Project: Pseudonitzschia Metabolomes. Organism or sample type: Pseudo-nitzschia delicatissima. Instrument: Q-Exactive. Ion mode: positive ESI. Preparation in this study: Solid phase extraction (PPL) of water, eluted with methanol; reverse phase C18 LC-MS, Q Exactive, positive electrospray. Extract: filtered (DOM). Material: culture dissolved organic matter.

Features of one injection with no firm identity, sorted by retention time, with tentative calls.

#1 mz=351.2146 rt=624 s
1. 93.0702 0.032 C7H9+
2. 95.0855 0.038 C7H11+
3. 109.1013 0.048 C8H13+
4. 119.0855 0.026 C9H11+
5. 121.1013 0.028 C9H13+
6. 123.0806 0.081 C8H11O+
7. 149.0236 0.080
8. 161.0965 0.036 C11H13O+
9. 319.1326 0.112
10. 351.2145 1.000 C18H32NaO5+ (precursor)
Interpretation: Tentative composition C18H32NaO5+. The call may need more than this one scan.

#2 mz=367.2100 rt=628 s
1. 81.0702 0.797 C6H9+
2. 95.0858 0.915 C7H11+
3. 97.0649 0.585 C6H9O+
4. 107.0855 0.709 C8H11+
5. 109.1013 1.000 C8H13+
6. 121.1010 0.971 C9H13+
7. 123.0807 0.638 C8H11O+
8. 135.1175 0.647 C10H15+
9. 199.0396 0.988
10. 317.2117 0.812
Interpretation: Tentative composition C18H32NaO6+. This scan alone may not settle the call.

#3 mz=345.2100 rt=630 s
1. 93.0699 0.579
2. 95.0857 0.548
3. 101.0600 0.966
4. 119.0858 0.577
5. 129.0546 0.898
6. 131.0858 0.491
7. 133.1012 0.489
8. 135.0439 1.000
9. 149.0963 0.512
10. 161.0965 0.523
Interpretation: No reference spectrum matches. Candidate ion formulas, none certain: C18H33O4S+, score 0.48. By mass alone: 133.1012 C10H13+, 131.0858 C10H11+, 129.0546 C6H9O3+, 119.0858 C9H11+, 101.0600 C5H9O2+, 95.0857 C7H11+, 93.0699 C7H9+.

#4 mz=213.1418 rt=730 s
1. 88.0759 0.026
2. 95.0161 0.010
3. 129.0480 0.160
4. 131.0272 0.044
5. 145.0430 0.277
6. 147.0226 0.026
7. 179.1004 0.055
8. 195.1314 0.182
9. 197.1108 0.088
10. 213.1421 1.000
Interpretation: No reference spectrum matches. No formula scored well. Losses from the precursor: H2O to 195.1314.
